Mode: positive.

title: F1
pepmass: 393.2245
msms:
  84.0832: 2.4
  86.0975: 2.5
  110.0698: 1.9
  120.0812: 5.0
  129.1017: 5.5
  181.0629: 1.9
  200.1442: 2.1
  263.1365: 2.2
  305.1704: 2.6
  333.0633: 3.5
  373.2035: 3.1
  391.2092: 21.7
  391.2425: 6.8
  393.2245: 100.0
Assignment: By mass alone: 120.0812 C8H10N+. Observed at 4.8 min.

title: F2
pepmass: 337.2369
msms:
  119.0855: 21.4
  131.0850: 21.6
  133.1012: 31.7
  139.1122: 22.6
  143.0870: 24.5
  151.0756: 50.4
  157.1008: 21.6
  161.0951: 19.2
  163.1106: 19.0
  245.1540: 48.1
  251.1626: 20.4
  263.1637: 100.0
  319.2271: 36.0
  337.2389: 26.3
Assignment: Composition C20H33O4+; not identified further. Confidence 1.00. Observed at 5.1 min.
Fragment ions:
- 119.0855: C9H11+
- 131.0850: C10H11+
- 133.1012: C10H13+
- 139.1122: C9H15O+ (loss of C11H18O3)
- 151.0756: C9H11O2+ (loss of C11H22O2)
- 157.1008: C12H13+ (loss of C8H20O4)
- 319.2271: C20H31O3+ (loss of H2O)
- 337.2389: precursor

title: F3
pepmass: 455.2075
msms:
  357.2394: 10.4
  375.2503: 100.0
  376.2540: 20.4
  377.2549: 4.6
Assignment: Ion C21H36NaO7S+, likely [M+Na]+ of C21H36O7S; structure open. Observed at 5.4 min.

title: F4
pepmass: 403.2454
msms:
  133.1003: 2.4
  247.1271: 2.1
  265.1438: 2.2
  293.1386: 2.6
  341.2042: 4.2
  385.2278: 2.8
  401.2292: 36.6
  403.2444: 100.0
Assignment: Ion C22H36NaO5+, likely [M+Na]+ of C22H36O5; structure open. Observed at 5.6 min.

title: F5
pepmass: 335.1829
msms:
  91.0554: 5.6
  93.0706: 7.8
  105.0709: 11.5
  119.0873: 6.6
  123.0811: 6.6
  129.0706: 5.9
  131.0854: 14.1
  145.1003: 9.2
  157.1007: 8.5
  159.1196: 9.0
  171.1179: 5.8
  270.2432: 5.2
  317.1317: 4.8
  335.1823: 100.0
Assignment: Tentative composition C17H28NaO5+. Confidence 0.75. Observed at 5.7 min.
Fragment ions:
- 91.0554: C7H7+
- 93.0706: C7H9+
- 105.0709: C8H9+
- 123.0811: C8H11O+
- 129.0706: C10H9+
- 131.0854: C10H11+
- 157.1007: C12H13+ (loss of C5H15NaO5)
- 171.1179: C13H15+ (loss of C4H13NaO5)
- 335.1823: precursor

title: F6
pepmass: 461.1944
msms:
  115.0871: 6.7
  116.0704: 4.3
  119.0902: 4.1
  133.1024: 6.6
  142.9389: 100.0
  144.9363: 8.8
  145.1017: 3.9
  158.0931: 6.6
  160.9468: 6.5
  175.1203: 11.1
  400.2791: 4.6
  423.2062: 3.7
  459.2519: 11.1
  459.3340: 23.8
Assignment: By mass alone: 158.0931 C6H12N3O2+, 115.0871 C5H11N2O+. Observed at 5.8 min.

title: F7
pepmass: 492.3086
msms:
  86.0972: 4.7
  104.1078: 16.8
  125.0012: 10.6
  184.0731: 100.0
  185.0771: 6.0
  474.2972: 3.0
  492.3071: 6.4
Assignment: Ion C24H47NO7P+, likely [M+H]+ of C24H46NO7P; structure open. Confidence 0.85. Observed at 6.0 min.
Fragment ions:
- 86.0972: C5H12N+
- 104.1078: C5H14NO+
- 125.0012: C2H6O4P+
- 184.0731: C5H15NO4P+
- 492.3071: precursor

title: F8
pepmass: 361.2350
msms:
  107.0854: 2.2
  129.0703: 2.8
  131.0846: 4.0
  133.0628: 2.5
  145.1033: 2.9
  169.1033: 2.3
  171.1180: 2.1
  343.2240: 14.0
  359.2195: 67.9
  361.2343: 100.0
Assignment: Ion C20H34NaO4+, likely [M+Na]+ of C20H34O4; structure open. Observed at 6.0 min.

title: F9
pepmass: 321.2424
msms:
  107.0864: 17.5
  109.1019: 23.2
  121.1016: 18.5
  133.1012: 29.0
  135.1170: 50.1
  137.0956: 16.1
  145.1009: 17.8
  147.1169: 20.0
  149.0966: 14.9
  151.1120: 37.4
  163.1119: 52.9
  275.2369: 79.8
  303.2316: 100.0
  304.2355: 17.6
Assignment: Composition C20H33O3+; not identified further. Confidence 1.00. Observed at 6.0 min.
Fragment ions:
- 107.0864: C8H11+
- 109.1019: C8H13+
- 121.1016: C9H13+
- 133.1012: C10H13+ (loss of C10H20O3)
- 135.1170: C10H15+ (loss of C10H18O3)
- 137.0956: C9H13O+ (loss of C11H20O2)
- 145.1009: C11H13+ (loss of C9H20O3)
- 147.1169: C11H15+ (loss of C9H18O3)
- 149.0966: C10H13O+ (loss of C10H20O2)
- 151.1120: C10H15O+ (loss of C10H18O2)
- 163.1119: C11H15O+ (loss of C9H18O2)
- 275.2369: C19H31O+ (loss of CH2O2)

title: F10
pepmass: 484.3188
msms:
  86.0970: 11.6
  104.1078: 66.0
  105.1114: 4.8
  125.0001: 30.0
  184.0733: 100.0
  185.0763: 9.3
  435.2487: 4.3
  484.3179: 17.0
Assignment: Tentative composition C26H47NO5P+. Class: Glycerophospholipids. Confidence 0.55. Observed at 6.0 min.
Fragment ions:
- 86.0970: C5H12N+
- 104.1078: C5H14NO+
- 125.0001: C2H6O4P+
- 184.0733: C5H15NO4P+
- 484.3179: precursor

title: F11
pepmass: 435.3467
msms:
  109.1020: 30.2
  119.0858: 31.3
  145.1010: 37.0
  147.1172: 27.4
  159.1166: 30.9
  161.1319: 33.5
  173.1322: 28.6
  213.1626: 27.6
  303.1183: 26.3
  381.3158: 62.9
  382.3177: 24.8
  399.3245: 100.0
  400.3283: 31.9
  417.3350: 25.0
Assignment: Composition C27H47O4+; not identified further. This scan alone may not settle the call. Confidence 0.98. Observed at 6.1 min.
Fragment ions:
- 109.1020: C8H13+
- 119.0858: C9H11+
- 145.1010: C11H13+
- 147.1172: C11H15+
- 159.1166: C12H15+
- 173.1322: C13H17+
- 381.3158: C27H41O+ (loss of 3 H2O)

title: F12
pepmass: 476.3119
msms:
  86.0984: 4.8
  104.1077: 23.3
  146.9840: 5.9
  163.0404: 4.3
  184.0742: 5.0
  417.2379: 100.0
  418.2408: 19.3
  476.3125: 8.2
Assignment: Likely the lipid LPC O-14:0 (C22H48NO6P, [M+Na]+). Confidence 0.72. Observed at 6.2 min.
Fragment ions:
- 104.1077: C5H14NO+
- 146.9840: C4H4O4P+
- 417.2379: C19H39NaO6P+ (loss of C3H9N)
- 476.3125: precursor

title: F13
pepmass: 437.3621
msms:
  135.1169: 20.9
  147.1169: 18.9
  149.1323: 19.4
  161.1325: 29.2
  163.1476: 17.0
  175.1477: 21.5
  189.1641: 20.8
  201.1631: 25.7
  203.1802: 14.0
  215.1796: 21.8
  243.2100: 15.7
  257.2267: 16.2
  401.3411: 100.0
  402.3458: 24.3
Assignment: Composition C27H49O4+; not identified further. Observed at 6.4 min.

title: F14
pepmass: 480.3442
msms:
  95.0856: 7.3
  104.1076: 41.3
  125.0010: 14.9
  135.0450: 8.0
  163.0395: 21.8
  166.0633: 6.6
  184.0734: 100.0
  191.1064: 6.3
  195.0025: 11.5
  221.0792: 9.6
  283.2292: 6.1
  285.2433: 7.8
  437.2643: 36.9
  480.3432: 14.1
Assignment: A weak lead: LPC O-16:1, C24H50NO6P, [M+H]+. Confidence 0.56. Observed at 6.4 min.
Fragment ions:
- 95.0856: C7H11+
- 104.1076: C5H14NO+
- 125.0010: C2H6O4P+
- 135.0450: C8H7O2+
- 163.0395: C9H7O3+
- 166.0633: C5H13NO3P+
- 184.0734: C5H15NO4P+
- 191.1064: C12H15O2+
- 285.2433: C17H33O3+ (loss of C7H18NO3P)
- 480.3432: precursor

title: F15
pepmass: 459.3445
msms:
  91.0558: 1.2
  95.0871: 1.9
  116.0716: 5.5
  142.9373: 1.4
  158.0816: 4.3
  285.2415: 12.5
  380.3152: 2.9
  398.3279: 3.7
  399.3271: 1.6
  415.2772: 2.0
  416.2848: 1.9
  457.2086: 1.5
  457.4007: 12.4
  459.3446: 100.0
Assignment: Composition C27H48NaO4+; not identified further. This ion alone may not settle the call. Observed at 6.4 min.

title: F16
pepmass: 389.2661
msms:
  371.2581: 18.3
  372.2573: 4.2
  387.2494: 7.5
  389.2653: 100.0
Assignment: Tentative composition C22H38NaO4+. Observed at 6.5 min.

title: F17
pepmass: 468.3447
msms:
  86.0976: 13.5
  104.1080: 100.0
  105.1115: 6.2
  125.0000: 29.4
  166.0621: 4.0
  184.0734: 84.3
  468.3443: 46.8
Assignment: A weak lead: LPC O-15:0, C23H50NO6P, [M+H]+. Confidence 0.61. Observed at 6.5 min.
Fragment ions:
- 86.0976: C5H12N+
- 104.1080: C5H14NO+
- 125.0000: C2H6O4P+
- 184.0734: C5H15NO4P+
- 468.3443: precursor

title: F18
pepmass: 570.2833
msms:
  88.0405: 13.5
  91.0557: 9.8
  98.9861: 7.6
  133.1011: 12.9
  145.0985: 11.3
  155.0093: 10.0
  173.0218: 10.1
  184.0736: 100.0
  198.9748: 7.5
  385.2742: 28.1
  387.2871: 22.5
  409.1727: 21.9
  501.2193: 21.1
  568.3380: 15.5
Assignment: Ion C28H45NO9P+, likely [M+H]+ of C28H44NO9P; structure open. Confidence 0.90. Observed at 6.6 min.
Fragment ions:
- 88.0405: C3H6NO2+
- 133.1011: C10H13+
- 173.0218: C3H10O6P+
- 184.0736: C5H15NO4P+
- 385.2742: C25H37O3+ (loss of C3H8NO6P)

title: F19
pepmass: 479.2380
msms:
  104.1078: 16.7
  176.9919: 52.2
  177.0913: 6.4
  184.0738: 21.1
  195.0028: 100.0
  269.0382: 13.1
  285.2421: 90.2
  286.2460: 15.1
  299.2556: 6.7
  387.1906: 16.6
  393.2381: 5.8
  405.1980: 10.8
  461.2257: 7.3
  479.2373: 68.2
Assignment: A weak lead: LPG 14:0, C20H41O9P, [M+Na]+. Confidence 0.50. Observed at 6.6 min.
Fragment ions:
- 176.9919: C3H7NaO5P+
- 177.0913: C11H13O2+
- 184.0738: C9H12O4+•
- 195.0028: C3H9NaO6P+
- 387.1906: C17H33NaO6P+ (loss of C3H8O3)
- 393.2381: C17H39NaO6P+ (loss of C3H2O3)
- 479.2373: precursor

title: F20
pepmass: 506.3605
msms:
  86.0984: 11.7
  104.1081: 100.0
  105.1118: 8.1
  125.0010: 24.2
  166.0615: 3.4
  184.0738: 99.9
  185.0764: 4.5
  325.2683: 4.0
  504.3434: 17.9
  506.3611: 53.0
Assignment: Tentative composition C26H53NO6P+. This spectrum alone may not be enough to confirm it. Confidence 0.72. Observed at 6.6 min.
Fragment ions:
- 104.1081: C5H14NO+
- 125.0010: C2H6O4P+
- 184.0738: C5H15NO4P+
- 506.3611: precursor

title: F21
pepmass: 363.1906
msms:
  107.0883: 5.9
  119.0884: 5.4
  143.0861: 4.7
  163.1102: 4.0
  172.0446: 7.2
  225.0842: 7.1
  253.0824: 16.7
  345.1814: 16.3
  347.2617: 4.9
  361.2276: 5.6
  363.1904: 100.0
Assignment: Mass differences fit H2O to 345.1814. By mass alone: 143.0861 C11H11+. Observed at 6.7 min.

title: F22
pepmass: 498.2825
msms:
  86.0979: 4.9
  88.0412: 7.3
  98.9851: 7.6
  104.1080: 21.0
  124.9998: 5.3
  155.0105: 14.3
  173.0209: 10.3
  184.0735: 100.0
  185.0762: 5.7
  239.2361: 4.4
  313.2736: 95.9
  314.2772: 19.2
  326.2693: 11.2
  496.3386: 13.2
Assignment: A weak lead: LPS 16:0, C22H44NO9P, [M+H]+. Confidence 0.68. Observed at 6.7 min.
Fragment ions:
- 98.9851: H4O4P+
- 104.1080: C5H14NO+
- 124.9998: C2H6O4P+
- 155.0105: C3H8O5P+
- 173.0209: C3H10O6P+
- 184.0735: C5H15NO4P+
- 313.2736: C19H37O3+ (loss of C3H8NO6P)
- 326.2693: C19H36NO3+ (loss of C3H9O6P)

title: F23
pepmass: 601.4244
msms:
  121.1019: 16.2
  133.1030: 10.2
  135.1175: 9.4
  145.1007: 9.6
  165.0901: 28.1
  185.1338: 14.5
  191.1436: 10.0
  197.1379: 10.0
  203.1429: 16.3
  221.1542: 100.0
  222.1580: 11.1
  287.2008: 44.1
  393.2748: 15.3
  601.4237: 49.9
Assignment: Tentative composition C40H57O4+. Confidence 0.87. Observed at 6.7 min.
Fragment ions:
- 121.1019: C9H13+
- 135.1175: C10H15+
- 145.1007: C11H13+
- 185.1338: C14H17+
- 191.1436: C13H19O+
- 203.1429: C14H19O+
- 221.1542: C14H21O2+
- 287.2008: C19H27O2+
- 601.4237: precursor

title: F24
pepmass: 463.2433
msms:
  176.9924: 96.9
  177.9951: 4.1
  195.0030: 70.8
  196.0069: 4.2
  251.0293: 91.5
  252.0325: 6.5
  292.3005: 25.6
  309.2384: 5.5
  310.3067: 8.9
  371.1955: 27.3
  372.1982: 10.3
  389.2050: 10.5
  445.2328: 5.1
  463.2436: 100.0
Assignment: A weak lead: LPG O-14:1, C20H41O8P, [M+Na]+. Confidence 0.61. Observed at 6.8 min.
Fragment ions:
- 176.9924: C3H7NaO5P+
- 195.0030: C3H9NaO6P+
- 251.0293: C6H13NaO7P+
- 445.2328: C20H39NaO7P+ (loss of H2O)
- 463.2436: precursor

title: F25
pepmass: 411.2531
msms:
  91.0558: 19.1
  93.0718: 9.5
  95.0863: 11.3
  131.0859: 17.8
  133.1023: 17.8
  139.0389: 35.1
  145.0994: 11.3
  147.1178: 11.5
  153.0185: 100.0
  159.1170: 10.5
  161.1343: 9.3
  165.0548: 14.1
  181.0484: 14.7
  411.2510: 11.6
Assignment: [M+H]+ of C26H34O4; a weak lead is CCC=CCC=CCC=CCC=CCC=CCCCC(=O)c1c(O)cc(O)cc1O or something close to it. Confidence 0.52. Observed at 6.9 min.
Ranked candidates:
- CCC=CCC=CCC=CCC=CCC=CCCCC(=O)c1c(O)cc(O)cc1O as [M+H]+ 0.36
- CCCC(O)CC=CCC=CCC=CCC=CCCCC(=O)c1c(O)cc(O)cc1O as [M+H-H2O]+ 0.03
- not listed 0.61
Fragment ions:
- 95.0863: C7H11+
- 131.0859: C10H11+
- 133.1023: C10H13+
- 139.0389: C7H7O3+
- 147.1178: C11H15+
- 153.0185: C7H5O4+
- 159.1170: C12H15+
- 165.0548: C9H9O3+
- 411.2510: precursor

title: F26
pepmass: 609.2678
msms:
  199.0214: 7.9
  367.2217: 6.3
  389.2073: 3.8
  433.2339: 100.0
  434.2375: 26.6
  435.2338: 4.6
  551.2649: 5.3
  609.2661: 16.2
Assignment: Tentative composition C32H42NaO10+. This ion alone may not settle the call. Observed at 6.9 min.

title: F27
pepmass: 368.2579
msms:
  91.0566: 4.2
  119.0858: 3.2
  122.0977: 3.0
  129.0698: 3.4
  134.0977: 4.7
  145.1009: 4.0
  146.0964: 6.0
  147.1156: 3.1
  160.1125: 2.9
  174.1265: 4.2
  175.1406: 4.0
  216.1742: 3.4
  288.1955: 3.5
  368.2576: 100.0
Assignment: Tentative composition C24H34NO2+. Observed at 7.0 min.

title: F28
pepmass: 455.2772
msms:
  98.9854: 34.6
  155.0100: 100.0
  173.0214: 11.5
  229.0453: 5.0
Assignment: Ion C21H44O8P+, likely [M+H]+ of C21H43O8P; structure open. This scan alone may not settle the call. Confidence 0.90. Observed at 7.1 min.
Fragment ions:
- 98.9854: H4O4P+
- 155.0100: C3H8O5P+
- 173.0214: C3H10O6P+

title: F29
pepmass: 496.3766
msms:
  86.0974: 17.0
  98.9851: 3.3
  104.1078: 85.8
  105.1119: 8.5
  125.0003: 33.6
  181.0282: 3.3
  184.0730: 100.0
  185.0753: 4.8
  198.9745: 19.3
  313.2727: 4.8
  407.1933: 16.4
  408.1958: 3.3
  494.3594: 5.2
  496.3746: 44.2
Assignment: Likely the lipid LPC O-17:0 (C25H54NO6P, [M+H]+). Confidence 0.74. Observed at 7.1 min.
Fragment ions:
- 86.0974: C5H12N+
- 104.1078: C5H14NO+
- 125.0003: C2H6O4P+
- 184.0730: C5H15NO4P+
- 496.3746: precursor

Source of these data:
Sample origin: Kyphosus hawaiiensis
Instrument: maXis
Study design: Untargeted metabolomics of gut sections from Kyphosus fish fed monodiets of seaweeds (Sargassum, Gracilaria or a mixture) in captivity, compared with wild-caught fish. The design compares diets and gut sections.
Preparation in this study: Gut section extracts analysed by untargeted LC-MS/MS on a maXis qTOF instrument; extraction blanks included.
Run details: material: gut (foregut or midgut); treatment: wild diet; setting: wild-caught
Data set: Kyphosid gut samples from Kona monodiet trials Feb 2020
Keywords: fish, seaweed, digestion, metabolomics
